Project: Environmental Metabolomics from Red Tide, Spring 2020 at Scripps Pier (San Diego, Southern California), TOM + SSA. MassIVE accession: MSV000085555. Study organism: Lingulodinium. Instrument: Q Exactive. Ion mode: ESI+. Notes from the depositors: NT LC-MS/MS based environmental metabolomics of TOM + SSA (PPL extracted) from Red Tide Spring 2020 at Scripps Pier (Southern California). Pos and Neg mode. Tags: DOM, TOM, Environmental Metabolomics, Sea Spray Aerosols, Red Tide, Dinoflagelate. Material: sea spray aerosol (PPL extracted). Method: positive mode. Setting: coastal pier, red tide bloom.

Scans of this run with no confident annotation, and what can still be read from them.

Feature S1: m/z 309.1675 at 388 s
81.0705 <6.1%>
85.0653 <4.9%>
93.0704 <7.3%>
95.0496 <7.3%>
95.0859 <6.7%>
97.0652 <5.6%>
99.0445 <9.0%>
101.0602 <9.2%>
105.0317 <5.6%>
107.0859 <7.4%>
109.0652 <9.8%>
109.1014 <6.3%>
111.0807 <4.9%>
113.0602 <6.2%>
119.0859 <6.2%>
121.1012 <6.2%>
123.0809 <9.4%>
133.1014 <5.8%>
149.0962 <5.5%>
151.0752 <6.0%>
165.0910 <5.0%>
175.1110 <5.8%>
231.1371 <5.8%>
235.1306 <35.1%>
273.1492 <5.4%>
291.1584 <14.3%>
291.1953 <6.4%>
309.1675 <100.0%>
Ion formula probably C15H26NaO5+.
Assigned peaks: 81.0705 C6H9+; 85.0653 C5H9O+; 93.0704 C7H9+; 95.0496 C6H7O+; 95.0859 C7H11+; 97.0652 C6H9O+; 99.0445 C5H7O2+; 101.0602 C5H9O2+; 105.0317 C5H6NaO+; 107.0859 C8H11+; 109.0652 C7H9O+; 109.1014 C8H13+; 111.0807 C7H11O+ loss of C8H15NaO4; 113.0602 C6H9O2+ loss of C9H17NaO3; 119.0859 C9H11+ loss of C6H15NaO5; 149.0962 C10H13O+ loss of C5H13NaO4; 151.0752 C9H11O2+ loss of C6H15NaO3; 165.0910 C10H13O2+ loss of C5H13NaO3; 235.1306 C12H20NaO3+ loss of C3H6O2; 309.1675 C15H26NaO5+ precursor

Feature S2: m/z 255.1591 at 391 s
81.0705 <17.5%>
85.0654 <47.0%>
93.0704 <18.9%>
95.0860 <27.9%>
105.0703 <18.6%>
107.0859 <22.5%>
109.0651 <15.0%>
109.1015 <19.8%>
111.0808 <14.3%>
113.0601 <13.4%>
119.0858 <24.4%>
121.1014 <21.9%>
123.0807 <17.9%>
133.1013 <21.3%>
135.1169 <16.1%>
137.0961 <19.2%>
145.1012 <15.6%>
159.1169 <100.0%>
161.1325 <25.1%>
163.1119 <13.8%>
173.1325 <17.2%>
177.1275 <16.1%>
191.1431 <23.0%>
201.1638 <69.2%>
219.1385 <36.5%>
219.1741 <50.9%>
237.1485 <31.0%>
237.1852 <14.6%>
Likely formula C14H22O4 ([M+H]+, ion C14H23O4+).
Assigned peaks: 81.0705 C6H9+ loss of C8H14O4; 85.0654 C5H9O+ loss of C9H14O3; 93.0704 C7H9+ loss of C7H14O4; 95.0860 C7H11+ loss of C7H12O4; 105.0703 C8H9+ loss of C6H14O4; 107.0859 C8H11+ loss of C6H12O4; 109.0651 C7H9O+ loss of C7H14O3; 109.1015 C8H13+ loss of C6H10O4; 111.0808 C7H11O+ loss of C7H12O3; 113.0601 C6H9O2+ loss of C8H14O2; 119.0858 C9H11+ loss of C5H12O4; 135.1169 C10H15+ loss of C4H8O4; 137.0961 C9H13O+ loss of C5H10O3; 145.1012 C11H13+ loss of C3H10O4; 159.1169 C12H15+ loss of C2H8O4; 161.1325 C12H17+ loss of C2H6O4; 163.1119 C11H15O+ loss of C3H8O3; 173.1325 C13H17+ loss of CH6O4; 177.1275 C12H17O+ loss of C2H6O3; 191.1431 C13H19O+ loss of CH2O2 + H2O; 219.1385 C14H19O2+ loss of 2 H2O; 237.1485 C14H21O3+ loss of H2O

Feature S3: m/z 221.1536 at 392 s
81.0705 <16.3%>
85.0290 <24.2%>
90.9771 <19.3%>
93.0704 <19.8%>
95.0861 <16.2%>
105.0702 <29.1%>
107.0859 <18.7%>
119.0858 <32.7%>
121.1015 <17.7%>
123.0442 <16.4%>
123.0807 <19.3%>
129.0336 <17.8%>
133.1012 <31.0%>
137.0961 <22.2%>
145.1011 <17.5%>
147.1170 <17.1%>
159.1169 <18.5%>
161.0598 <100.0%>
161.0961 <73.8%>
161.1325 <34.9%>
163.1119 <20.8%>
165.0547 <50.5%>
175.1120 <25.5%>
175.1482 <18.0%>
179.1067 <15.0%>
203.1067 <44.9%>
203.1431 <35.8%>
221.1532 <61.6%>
Likely formula C14H20O2 ([M+H]+, ion C14H21O2+).
Assigned peaks: 81.0705 C6H9+ loss of C8H12O2; 85.0290 C4H5O2+ loss of C10H16; 93.0704 C7H9+ loss of C7H12O2; 95.0861 C7H11+ loss of C7H10O2; 105.0702 C8H9+ loss of C6H12O2; 107.0859 C8H11+ loss of C6H10O2; 119.0858 C9H11+ loss of C5H10O2; 123.0442 C7H7O2+ loss of C7H14; 137.0961 C9H13O+ loss of C5H8O; 145.1011 C11H13+ loss of C3H8O2; 147.1170 C11H15+ loss of C3H6O2; 159.1169 C12H15+ loss of C2H6O2; 161.0961 C11H13O+ loss of C3H8O; 161.1325 C12H17+ loss of C2H4O2; 163.1119 C11H15O+ loss of C3H6O; 175.1120 C12H15O+ loss of C2H6O; 175.1482 C13H19+ loss of CH2O2; 179.1067 C11H15O2+ loss of C3H6; 203.1431 C14H19O+ loss of H2O; 221.1532 C14H21O2+ precursor

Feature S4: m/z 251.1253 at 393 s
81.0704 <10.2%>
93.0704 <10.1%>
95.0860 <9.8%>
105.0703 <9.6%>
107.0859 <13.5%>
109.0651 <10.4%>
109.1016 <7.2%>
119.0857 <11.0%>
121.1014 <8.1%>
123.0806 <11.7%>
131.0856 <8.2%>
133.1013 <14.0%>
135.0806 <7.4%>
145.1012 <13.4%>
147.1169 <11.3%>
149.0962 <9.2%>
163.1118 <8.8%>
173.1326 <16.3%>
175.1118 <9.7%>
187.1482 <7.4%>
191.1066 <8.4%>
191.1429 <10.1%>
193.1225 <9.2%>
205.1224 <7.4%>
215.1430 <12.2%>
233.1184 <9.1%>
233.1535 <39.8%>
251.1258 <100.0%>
Likely formula C12H20O4 ([M+Na]+, ion C12H20NaO4+).
Assigned peaks: 81.0704 C6H9+ loss of C6H11NaO4; 93.0704 C7H9+ loss of C5H11NaO4; 95.0860 C7H11+ loss of C5H9NaO4; 105.0703 C8H9+ loss of C4H11NaO4; 107.0859 C8H11+ loss of C4H9NaO4; 109.0651 C7H9O+ loss of C5H11NaO3; 109.1016 C8H13+ loss of C4H7NaO4; 119.0857 C9H11+ loss of C3H9NaO4; 131.0856 C10H11+ loss of C2H9NaO4; 145.1012 C11H13+ loss of CH7NaO4; 147.1169 C11H15+ loss of CH5NaO4; 149.0962 C10H13O+ loss of C2H7NaO3; 163.1118 C11H15O+ loss of CH5NaO3; 175.1118 C12H15O+ loss of H5NaO3; 191.1066 C12H15O2+ loss of H5NaO2; 193.1225 C12H17O2+ loss of H3NaO2; 251.1258 C12H20NaO4+ precursor

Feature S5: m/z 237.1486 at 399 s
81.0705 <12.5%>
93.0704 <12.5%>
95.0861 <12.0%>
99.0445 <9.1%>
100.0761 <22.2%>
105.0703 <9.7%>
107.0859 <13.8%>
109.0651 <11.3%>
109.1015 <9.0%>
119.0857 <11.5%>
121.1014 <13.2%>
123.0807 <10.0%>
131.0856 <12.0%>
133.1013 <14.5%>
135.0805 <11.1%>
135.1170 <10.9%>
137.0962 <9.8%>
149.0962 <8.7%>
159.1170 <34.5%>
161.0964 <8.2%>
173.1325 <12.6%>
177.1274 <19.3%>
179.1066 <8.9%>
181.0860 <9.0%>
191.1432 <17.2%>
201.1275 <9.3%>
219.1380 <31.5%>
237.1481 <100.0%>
Likely formula C14H20O3 ([M+H]+, ion C14H21O3+).
Ranked candidates for C14H20O3 [M+H]+: CC(=O)C=C(C)C12OOC(C=C1C)CC2(C)C, p=10%; something else, p=90%
Assigned peaks: 81.0705 C6H9+ loss of C8H12O3; 93.0704 C7H9+ loss of C7H12O3; 95.0861 C7H11+ loss of C7H10O3; 99.0445 C5H7O2+ loss of C9H14O; 105.0703 C8H9+ loss of C6H12O3; 107.0859 C8H11+ loss of C6H10O3; 109.0651 C7H9O+ loss of C7H12O2; 109.1015 C8H13+ loss of C6H8O3; 119.0857 C9H11+ loss of C5H10O3; 131.0856 C10H11+ loss of C4H10O3; 135.1170 C10H15+ loss of C4H6O3; 137.0962 C9H13O+ loss of C5H8O2; 149.0962 C10H13O+ loss of C4H8O2; 159.1170 C12H15+ loss of C2H6O3; 161.0964 C11H13O+ loss of C3H8O2; 173.1325 C13H17+ loss of CH2O2 + H2O; 177.1274 C12H17O+ loss of C2H4O2; 179.1066 C11H15O2+ loss of C3H6O; 181.0860 C10H13O3+ loss of C4H8; 191.1432 C13H19O+ loss of CH2O2; 201.1275 C14H17O+ loss of 2 H2O; 219.1380 C14H19O2+ loss of H2O; 237.1481 C14H21O3+ precursor

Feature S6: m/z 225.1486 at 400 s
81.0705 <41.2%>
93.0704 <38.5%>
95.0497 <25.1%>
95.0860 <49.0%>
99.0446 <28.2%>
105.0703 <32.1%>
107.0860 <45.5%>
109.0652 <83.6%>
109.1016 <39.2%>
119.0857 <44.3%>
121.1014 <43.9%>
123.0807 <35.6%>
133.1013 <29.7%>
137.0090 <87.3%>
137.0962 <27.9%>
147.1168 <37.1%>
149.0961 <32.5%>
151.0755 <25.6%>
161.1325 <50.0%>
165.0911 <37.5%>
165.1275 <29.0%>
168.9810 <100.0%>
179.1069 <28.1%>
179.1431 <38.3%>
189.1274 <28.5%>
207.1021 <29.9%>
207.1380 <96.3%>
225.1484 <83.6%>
Likely formula C13H20O3 ([M+H]+, ion C13H21O3+).
Assigned peaks: 81.0705 C6H9+ loss of C7H12O3; 93.0704 C7H9+ loss of C6H12O3; 95.0497 C6H7O+ loss of C7H14O2; 95.0860 C7H11+ loss of C6H10O3; 99.0446 C5H7O2+ loss of C8H14O; 105.0703 C8H9+ loss of C5H12O3; 107.0860 C8H11+ loss of C5H10O3; 109.0652 C7H9O+ loss of C6H12O2; 109.1016 C8H13+ loss of C5H8O3; 119.0857 C9H11+ loss of C4H10O3; 137.0962 C9H13O+ loss of C4H8O2; 147.1168 C11H15+ loss of C2H6O3; 149.0961 C10H13O+ loss of C3H8O2; 151.0755 C9H11O2+ loss of C4H10O; 161.1325 C12H17+ loss of CH2O2 + H2O; 165.0911 C10H13O2+ loss of C3H8O; 165.1275 C11H17O+ loss of C2H4O2; 179.1069 C11H15O2+ loss of C2H6O; 179.1431 C12H19O+ loss of CH2O2; 189.1274 C13H17O+ loss of 2 H2O; 207.1380 C13H19O2+ loss of H2O; 225.1484 C13H21O3+ precursor

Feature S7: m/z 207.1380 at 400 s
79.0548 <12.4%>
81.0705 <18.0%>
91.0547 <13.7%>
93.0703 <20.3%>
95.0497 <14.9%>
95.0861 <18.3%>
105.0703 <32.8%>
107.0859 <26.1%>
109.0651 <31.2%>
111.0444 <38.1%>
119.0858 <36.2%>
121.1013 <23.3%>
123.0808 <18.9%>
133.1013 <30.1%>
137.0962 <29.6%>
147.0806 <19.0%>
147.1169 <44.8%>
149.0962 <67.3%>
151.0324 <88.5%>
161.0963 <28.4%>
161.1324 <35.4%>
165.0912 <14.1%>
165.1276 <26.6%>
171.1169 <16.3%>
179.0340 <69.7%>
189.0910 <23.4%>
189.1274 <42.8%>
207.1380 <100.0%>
Composition C13H19O2+; not identified further.
Assigned peaks: 79.0548 C6H7+ loss of C7H12O2; 81.0705 C6H9+ loss of C7H10O2; 91.0547 C7H7+ loss of C6H12O2; 93.0703 C7H9+ loss of C6H10O2; 95.0497 C6H7O+ loss of C7H12O; 95.0861 C7H11+ loss of C6H8O2; 105.0703 C8H9+ loss of C5H10O2; 107.0859 C8H11+ loss of C5H8O2; 109.0651 C7H9O+ loss of C6H10O; 111.0444 C6H7O2+ loss of C7H12; 119.0858 C9H11+ loss of C4H8O2; 137.0962 C9H13O+ loss of C4H6O; 147.0806 C10H11O+ loss of C3H8O; 147.1169 C11H15+ loss of C2H4O2; 149.0962 C10H13O+ loss of C3H6O; 161.0963 C11H13O+ loss of C2H6O; 161.1324 C12H17+ loss of CH2O2; 165.0912 C10H13O2+ loss of C3H6; 165.1276 C11H17O+ loss of C2H2O; 171.1169 C13H15+ loss of 2 H2O; 189.1274 C13H17O+ loss of H2O; 207.1380 C13H19O2+ precursor

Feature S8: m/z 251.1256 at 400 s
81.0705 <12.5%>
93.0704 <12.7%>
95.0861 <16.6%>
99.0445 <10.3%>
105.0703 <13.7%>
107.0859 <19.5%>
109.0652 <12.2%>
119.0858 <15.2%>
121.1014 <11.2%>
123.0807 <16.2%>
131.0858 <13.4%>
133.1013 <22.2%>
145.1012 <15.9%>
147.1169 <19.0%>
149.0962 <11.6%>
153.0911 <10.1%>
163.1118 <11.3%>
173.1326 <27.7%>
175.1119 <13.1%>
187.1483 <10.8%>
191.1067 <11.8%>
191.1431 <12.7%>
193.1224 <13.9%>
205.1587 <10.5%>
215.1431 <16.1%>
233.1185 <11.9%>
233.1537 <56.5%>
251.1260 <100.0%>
Likely formula C12H20O4 ([M+Na]+, ion C12H20NaO4+).
Assigned peaks: 81.0705 C6H9+ loss of C6H11NaO4; 93.0704 C7H9+ loss of C5H11NaO4; 95.0861 C7H11+ loss of C5H9NaO4; 99.0445 C5H7O2+ loss of C7H13NaO2; 105.0703 C8H9+ loss of C4H11NaO4; 107.0859 C8H11+ loss of C4H9NaO4; 109.0652 C7H9O+ loss of C5H11NaO3; 119.0858 C9H11+ loss of C3H9NaO4; 131.0858 C10H11+ loss of C2H9NaO4; 145.1012 C11H13+ loss of CH7NaO4; 147.1169 C11H15+ loss of CH5NaO4; 149.0962 C10H13O+ loss of C2H7NaO3; 153.0911 C9H13O2+ loss of C3H7NaO2; 163.1118 C11H15O+ loss of CH5NaO3; 175.1119 C12H15O+ loss of H5NaO3; 191.1067 C12H15O2+ loss of H5NaO2; 193.1224 C12H17O2+ loss of H3NaO2; 251.1260 C12H20NaO4+ precursor

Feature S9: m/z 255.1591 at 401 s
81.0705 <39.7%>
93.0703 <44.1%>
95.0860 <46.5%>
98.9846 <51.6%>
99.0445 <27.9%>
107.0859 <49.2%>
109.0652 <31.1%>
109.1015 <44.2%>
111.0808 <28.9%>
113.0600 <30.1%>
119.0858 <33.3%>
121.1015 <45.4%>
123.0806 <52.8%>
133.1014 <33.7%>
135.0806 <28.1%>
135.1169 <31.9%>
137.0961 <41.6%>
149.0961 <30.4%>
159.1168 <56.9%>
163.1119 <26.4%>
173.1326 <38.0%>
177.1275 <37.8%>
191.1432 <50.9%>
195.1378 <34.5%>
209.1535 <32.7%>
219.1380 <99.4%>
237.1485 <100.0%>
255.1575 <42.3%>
Likely formula C14H22O4 ([M+H]+, ion C14H23O4+).
Assigned peaks: 81.0705 C6H9+ loss of C8H14O4; 93.0703 C7H9+ loss of C7H14O4; 95.0860 C7H11+ loss of C7H12O4; 99.0445 C5H7O2+ loss of C9H16O2; 107.0859 C8H11+ loss of C6H12O4; 109.0652 C7H9O+ loss of C7H14O3; 109.1015 C8H13+ loss of C6H10O4; 111.0808 C7H11O+ loss of C7H12O3; 113.0600 C6H9O2+ loss of C8H14O2; 119.0858 C9H11+ loss of C5H12O4; 135.1169 C10H15+ loss of C4H8O4; 137.0961 C9H13O+ loss of C5H10O3; 149.0961 C10H13O+ loss of C4H10O3; 159.1168 C12H15+ loss of C2H8O4; 163.1119 C11H15O+ loss of C3H8O3; 173.1326 C13H17+ loss of CH6O4; 177.1275 C12H17O+ loss of C2H6O3; 191.1432 C13H19O+ loss of CH2O2 + H2O; 195.1378 C12H19O2+ loss of C2H4O2; 209.1535 C13H21O2+ loss of CH2O2; 219.1380 C14H19O2+ loss of 2 H2O; 237.1485 C14H21O3+ loss of H2O; 255.1575 C14H23O4+ precursor

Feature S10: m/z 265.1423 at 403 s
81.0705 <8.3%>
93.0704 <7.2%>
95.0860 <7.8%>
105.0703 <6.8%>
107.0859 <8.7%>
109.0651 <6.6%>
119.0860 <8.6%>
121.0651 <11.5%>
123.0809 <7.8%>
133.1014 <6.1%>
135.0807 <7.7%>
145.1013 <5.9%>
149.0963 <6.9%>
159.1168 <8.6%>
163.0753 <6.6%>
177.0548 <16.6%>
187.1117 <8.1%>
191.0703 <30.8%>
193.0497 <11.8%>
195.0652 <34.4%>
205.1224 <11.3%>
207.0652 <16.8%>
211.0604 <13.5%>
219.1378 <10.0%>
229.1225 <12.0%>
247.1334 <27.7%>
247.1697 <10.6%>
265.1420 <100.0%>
Losses from the precursor: H2O to 247.1334, 2 H2O to 229.1225, CH2O2 to 219.1378, C2H4O2 to 205.1224. Small ions: 159.1168 C12H15+, 149.0963 C10H13O+, 145.1013 C11H13+, 121.0651 C8H9O+, 119.0860 C9H11+, 109.0651 C7H9O+, 107.0859 C8H11+, 105.0703 C8H9+, 95.0860 C7H11+, 93.0704 C7H9+, 81.0705 C6H9+. Candidate ion formulas, none certain: C10H22ClN4O2+ (64% of fragment height).

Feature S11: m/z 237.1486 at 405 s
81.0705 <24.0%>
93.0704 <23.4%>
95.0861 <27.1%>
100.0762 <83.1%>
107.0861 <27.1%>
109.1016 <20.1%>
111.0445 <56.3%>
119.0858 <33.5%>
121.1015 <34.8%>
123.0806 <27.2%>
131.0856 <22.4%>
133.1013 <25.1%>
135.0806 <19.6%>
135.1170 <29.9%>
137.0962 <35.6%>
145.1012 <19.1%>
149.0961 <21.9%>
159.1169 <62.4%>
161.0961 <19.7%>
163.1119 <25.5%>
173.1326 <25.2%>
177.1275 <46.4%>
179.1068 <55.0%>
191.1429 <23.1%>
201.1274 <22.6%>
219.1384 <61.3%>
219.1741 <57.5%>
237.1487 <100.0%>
Likely formula C14H20O3 ([M+H]+, ion C14H21O3+).
Ranked candidates for C14H20O3 [M+H]+: CC(=O)C=C(C)C12OOC(C=C1C)CC2(C)C, p=10%; something else, p=90%
Assigned peaks: 81.0705 C6H9+ loss of C8H12O3; 93.0704 C7H9+ loss of C7H12O3; 95.0861 C7H11+ loss of C7H10O3; 107.0861 C8H11+ loss of C6H10O3; 109.1016 C8H13+ loss of C6H8O3; 111.0445 C6H7O2+ loss of C8H14O; 119.0858 C9H11+ loss of C5H10O3; 131.0856 C10H11+ loss of C4H10O3; 135.1170 C10H15+ loss of C4H6O3; 137.0962 C9H13O+ loss of C5H8O2; 145.1012 C11H13+ loss of C3H8O3; 149.0961 C10H13O+ loss of C4H8O2; 159.1169 C12H15+ loss of C2H6O3; 161.0961 C11H13O+ loss of C3H8O2; 163.1119 C11H15O+ loss of C3H6O2; 173.1326 C13H17+ loss of CH2O2 + H2O; 177.1275 C12H17O+ loss of C2H4O2; 179.1068 C11H15O2+ loss of C3H6O; 191.1429 C13H19O+ loss of CH2O2; 201.1274 C14H17O+ loss of 2 H2O; 219.1384 C14H19O2+ loss of H2O; 237.1487 C14H21O3+ precursor

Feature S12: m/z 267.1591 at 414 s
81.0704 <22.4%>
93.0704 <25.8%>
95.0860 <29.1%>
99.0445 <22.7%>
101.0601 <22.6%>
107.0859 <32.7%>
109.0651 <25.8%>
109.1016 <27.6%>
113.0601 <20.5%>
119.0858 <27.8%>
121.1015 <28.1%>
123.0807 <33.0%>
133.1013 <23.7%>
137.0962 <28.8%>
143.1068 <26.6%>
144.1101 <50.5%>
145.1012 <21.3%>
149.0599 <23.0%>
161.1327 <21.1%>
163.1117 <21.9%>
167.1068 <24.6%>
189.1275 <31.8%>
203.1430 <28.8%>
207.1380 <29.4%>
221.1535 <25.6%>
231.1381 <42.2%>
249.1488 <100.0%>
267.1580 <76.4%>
Losses from the precursor: H2O to 249.1488, 2 H2O to 231.1381, C2H4O2 to 207.1380, CH2O2 + H2O to 203.1430. Small ions: 163.1117 C11H15O+, 161.1327 C12H17+, 145.1012 C11H13+, 143.1068 C8H15O2+, 137.0962 C9H13O+, 119.0858 C9H11+, 113.0601 C6H9O2+, 109.1016 C8H13+, 109.0651 C7H9O+, 107.0859 C8H11+, 101.0601 C5H9O2+, 99.0445 C5H7O2+, 95.0860 C7H11+, 93.0704 C7H9+, 81.0704 C6H9+.

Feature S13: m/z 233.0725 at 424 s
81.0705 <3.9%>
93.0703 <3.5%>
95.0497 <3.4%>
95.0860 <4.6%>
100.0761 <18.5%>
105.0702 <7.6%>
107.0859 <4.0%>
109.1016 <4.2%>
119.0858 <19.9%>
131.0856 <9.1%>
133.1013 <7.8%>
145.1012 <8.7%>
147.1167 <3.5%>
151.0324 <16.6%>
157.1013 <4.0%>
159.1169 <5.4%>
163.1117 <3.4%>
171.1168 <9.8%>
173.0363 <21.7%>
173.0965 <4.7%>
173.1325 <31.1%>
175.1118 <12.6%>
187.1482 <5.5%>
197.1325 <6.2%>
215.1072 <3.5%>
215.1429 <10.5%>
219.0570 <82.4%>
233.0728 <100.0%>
[M+H]+ of C13H13O2P; best candidate, uncertain: [methoxy(phenyl)phosphoryl]benzene, COP(=O)(c1ccccc1)c1ccccc1.

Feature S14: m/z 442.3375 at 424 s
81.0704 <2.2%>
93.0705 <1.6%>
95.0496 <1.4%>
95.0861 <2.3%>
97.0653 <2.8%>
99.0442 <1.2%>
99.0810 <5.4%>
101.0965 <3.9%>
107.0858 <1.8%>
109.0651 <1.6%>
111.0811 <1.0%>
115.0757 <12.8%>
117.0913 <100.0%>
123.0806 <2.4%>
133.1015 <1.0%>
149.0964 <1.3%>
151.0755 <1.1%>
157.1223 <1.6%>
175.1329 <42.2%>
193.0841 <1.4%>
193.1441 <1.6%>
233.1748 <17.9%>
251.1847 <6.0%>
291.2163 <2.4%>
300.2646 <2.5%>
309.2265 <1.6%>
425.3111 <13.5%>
[M+NH4]+ of C21H44O8, probably PPG (7), CC(O)COC(C)COC(C)COC(C)COC(C)COC(C)COC(C)CO.
Ranked candidates for C21H44O8 [M+NH4]+: PPG (7), CC(O)COC(C)COC(C)COC(C)COC(C)COC(C)COC(C)CO, p=76%; CC(O)COCC(C)OCC(C)OCC(C)OCC(C)OCC(C)OCC(C)O, p=4%; something else, p=20%
Assigned peaks: 99.0810 C6H11O+; 115.0757 C6H11O2+; 117.0913 C6H13O2+; 175.1329 C9H19O3+; 233.1748 C12H25O4+; 425.3111 C21H45O8+ loss of NH3

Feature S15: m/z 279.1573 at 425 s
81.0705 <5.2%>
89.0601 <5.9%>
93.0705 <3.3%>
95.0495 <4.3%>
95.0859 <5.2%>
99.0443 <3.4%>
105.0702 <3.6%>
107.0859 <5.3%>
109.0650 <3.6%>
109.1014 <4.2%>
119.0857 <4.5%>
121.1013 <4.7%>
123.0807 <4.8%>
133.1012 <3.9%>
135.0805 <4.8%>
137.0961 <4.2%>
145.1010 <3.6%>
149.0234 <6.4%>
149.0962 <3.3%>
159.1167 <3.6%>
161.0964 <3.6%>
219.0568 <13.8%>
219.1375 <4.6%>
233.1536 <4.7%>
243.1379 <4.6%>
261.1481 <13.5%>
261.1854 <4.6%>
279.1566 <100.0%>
Losses from the precursor: H2O to 261.1481, 2 H2O to 243.1379, C2H4O2 to 219.1375. Small ions: 159.1167 C12H15+, 149.0962 C10H13O+, 137.0961 C9H13O+, 119.0857 C9H11+, 109.1014 C8H13+, 109.0650 C7H9O+, 107.0859 C8H11+, 99.0443 C5H7O2+, 95.0859 C7H11+, 95.0495 C6H7O+, 89.0601 C4H9O2+, 81.0705 C6H9+.

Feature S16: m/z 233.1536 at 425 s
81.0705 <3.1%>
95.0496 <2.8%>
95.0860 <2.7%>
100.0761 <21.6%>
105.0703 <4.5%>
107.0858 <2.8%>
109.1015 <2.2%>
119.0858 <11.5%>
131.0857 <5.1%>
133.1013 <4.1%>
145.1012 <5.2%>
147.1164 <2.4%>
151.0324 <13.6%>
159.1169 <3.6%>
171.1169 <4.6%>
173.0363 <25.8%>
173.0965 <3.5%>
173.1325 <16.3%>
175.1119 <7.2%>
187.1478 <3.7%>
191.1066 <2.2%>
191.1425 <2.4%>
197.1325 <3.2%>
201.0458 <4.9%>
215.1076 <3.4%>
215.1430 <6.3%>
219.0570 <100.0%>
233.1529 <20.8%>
Composition C15H21O2+; not identified further.

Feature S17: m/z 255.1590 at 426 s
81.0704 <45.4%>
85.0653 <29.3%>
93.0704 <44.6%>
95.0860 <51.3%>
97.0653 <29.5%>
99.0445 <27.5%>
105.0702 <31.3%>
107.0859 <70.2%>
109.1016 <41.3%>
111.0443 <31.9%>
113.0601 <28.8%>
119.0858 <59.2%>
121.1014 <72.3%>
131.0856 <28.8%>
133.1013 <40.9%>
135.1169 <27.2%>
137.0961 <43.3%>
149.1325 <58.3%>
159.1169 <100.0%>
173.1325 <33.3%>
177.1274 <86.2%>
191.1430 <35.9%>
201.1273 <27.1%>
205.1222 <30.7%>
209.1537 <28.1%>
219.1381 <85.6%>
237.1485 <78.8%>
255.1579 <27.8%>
Likely formula C14H22O4 ([M+H]+, ion C14H23O4+).
Assigned peaks: 81.0704 C6H9+ loss of C8H14O4; 85.0653 C5H9O+ loss of C9H14O3; 93.0704 C7H9+ loss of C7H14O4; 95.0860 C7H11+ loss of C7H12O4; 97.0653 C6H9O+ loss of C8H14O3; 99.0445 C5H7O2+ loss of C9H16O2; 105.0702 C8H9+ loss of C6H14O4; 107.0859 C8H11+ loss of C6H12O4; 109.1016 C8H13+ loss of C6H10O4; 111.0443 C6H7O2+ loss of C8H16O2; 113.0601 C6H9O2+ loss of C8H14O2; 119.0858 C9H11+ loss of C5H12O4; 131.0856 C10H11+ loss of C4H12O4; 135.1169 C10H15+ loss of C4H8O4; 137.0961 C9H13O+ loss of C5H10O3; 149.1325 C11H17+ loss of C3H6O4; 159.1169 C12H15+ loss of C2H8O4; 173.1325 C13H17+ loss of CH6O4; 177.1274 C12H17O+ loss of C2H6O3; 191.1430 C13H19O+ loss of CH2O2 + H2O; 201.1273 C14H17O+ loss of 3 H2O; 205.1222 C13H17O2+ loss of CH6O2; 209.1537 C13H21O2+ loss of CH2O2; 219.1381 C14H19O2+ loss of 2 H2O; 237.1485 C14H21O3+ loss of H2O; 255.1579 C14H23O4+ precursor

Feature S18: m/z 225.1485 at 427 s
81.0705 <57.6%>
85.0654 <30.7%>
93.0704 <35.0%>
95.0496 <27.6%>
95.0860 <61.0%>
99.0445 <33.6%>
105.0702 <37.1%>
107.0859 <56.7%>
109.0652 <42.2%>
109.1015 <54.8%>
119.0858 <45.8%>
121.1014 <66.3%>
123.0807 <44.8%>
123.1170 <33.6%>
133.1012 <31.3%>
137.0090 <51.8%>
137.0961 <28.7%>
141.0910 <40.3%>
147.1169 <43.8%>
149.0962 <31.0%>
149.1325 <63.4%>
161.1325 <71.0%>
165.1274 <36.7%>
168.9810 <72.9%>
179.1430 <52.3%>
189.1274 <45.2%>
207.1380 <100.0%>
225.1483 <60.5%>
Likely formula C13H20O3 ([M+H]+, ion C13H21O3+).
Assigned peaks: 81.0705 C6H9+ loss of C7H12O3; 85.0654 C5H9O+ loss of C8H12O2; 93.0704 C7H9+ loss of C6H12O3; 95.0496 C6H7O+ loss of C7H14O2; 95.0860 C7H11+ loss of C6H10O3; 99.0445 C5H7O2+ loss of C8H14O; 105.0702 C8H9+ loss of C5H12O3; 107.0859 C8H11+ loss of C5H10O3; 109.0652 C7H9O+ loss of C6H12O2; 109.1015 C8H13+ loss of C5H8O3; 119.0858 C9H11+ loss of C4H10O3; 123.1170 C9H15+ loss of C4H6O3; 137.0961 C9H13O+ loss of C4H8O2; 141.0910 C8H13O2+ loss of C5H8O; 147.1169 C11H15+ loss of C2H6O3; 149.0962 C10H13O+ loss of C3H8O2; 149.1325 C11H17+ loss of C2H4O3; 161.1325 C12H17+ loss of CH2O2 + H2O; 165.1274 C11H17O+ loss of C2H4O2; 179.1430 C12H19O+ loss of CH2O2; 189.1274 C13H17O+ loss of 2 H2O; 207.1380 C13H19O2+ loss of H2O; 225.1483 C13H21O3+ precursor

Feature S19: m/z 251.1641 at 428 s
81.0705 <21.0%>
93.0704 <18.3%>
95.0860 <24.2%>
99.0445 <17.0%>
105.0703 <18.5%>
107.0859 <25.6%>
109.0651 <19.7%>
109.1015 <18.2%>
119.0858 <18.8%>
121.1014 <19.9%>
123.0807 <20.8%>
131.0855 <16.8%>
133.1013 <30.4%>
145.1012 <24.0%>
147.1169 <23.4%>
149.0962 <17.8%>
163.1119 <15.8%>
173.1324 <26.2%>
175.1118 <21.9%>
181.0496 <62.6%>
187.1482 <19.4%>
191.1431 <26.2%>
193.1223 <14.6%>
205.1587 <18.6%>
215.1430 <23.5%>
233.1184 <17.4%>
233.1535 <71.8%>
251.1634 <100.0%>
Likely formula C15H22O3 ([M+H]+, ion C15H23O3+).
Assigned peaks: 81.0705 C6H9+ loss of C9H14O3; 93.0704 C7H9+ loss of C8H14O3; 95.0860 C7H11+ loss of C8H12O3; 99.0445 C5H7O2+ loss of C10H16O; 105.0703 C8H9+ loss of C7H14O3; 107.0859 C8H11+ loss of C7H12O3; 109.0651 C7H9O+ loss of C8H14O2; 109.1015 C8H13+ loss of C7H10O3; 119.0858 C9H11+ loss of C6H12O3; 131.0855 C10H11+ loss of C5H12O3; 145.1012 C11H13+ loss of C4H10O3; 147.1169 C11H15+ loss of C4H8O3; 149.0962 C10H13O+ loss of C5H10O2; 163.1119 C11H15O+ loss of C4H8O2; 173.1324 C13H17+ loss of C2H6O3; 175.1118 C12H15O+ loss of C3H8O2; 187.1482 C14H19+ loss of CH2O2 + H2O; 191.1431 C13H19O+ loss of C2H4O2; 193.1223 C12H17O2+ loss of C3H6O; 205.1587 C14H21O+ loss of CH2O2; 215.1430 C15H19O+ loss of 2 H2O; 233.1535 C15H21O2+ loss of H2O; 251.1634 C15H23O3+ precursor
